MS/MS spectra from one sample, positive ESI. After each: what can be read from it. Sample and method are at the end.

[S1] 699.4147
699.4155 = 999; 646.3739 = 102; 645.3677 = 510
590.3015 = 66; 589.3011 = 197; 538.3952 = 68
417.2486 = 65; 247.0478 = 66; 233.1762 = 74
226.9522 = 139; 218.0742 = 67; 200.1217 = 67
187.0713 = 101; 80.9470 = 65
Unassigned. Retention time: 668 s.

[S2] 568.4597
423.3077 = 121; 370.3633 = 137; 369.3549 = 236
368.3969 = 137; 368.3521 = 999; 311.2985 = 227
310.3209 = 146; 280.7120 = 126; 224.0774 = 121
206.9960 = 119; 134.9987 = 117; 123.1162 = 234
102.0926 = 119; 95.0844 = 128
Tentative composition C33H62NO6+. A better scan would help confirm this. Retention time: 511 s.

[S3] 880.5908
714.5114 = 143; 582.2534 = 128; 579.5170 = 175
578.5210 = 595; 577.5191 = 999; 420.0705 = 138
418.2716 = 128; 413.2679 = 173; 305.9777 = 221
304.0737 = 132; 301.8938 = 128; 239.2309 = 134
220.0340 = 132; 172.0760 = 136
Tentative composition C45H87NO13P+. Class: Glycerophospholipids. Estimated probability 0.84. Retention time: 591 s.

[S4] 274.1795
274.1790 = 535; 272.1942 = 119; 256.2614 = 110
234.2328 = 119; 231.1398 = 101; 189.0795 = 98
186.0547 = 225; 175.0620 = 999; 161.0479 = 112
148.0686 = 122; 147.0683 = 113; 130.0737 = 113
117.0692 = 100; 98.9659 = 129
C17H24NO2+; most likely C17H23NO2 as [M+H]+. No structure assigned. Estimated probability 0.86. Retention time: 668 s.
Chance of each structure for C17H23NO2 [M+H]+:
  3-hydroxy-2-octyl-1H-quinolin-4-one, CCCCCCCCc1nc2ccccc2c(O)c1O (in silico): 0.08
  1-hydroxy-2-octylquinolin-4-one, CCCCCCCCc1cc(=O)c2ccccc2n1O: 0.07
  other: 0.85

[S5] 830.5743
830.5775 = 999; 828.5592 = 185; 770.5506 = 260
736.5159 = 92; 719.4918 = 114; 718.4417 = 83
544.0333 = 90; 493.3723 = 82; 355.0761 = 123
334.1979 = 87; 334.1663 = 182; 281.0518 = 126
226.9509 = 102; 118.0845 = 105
Neutral losses: C2H4O2 to 770.5506. By mass alone: 118.0845 C5H12NO2+. Retention time: 672 s.

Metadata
Source given for the study: Homo sapiens
MS platform: maXis
Preparation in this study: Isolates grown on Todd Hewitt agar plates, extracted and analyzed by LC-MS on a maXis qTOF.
Medium: Todd Hewitt agar
Material: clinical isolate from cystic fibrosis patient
Data set: CF Strains Todd Hewitt Agar
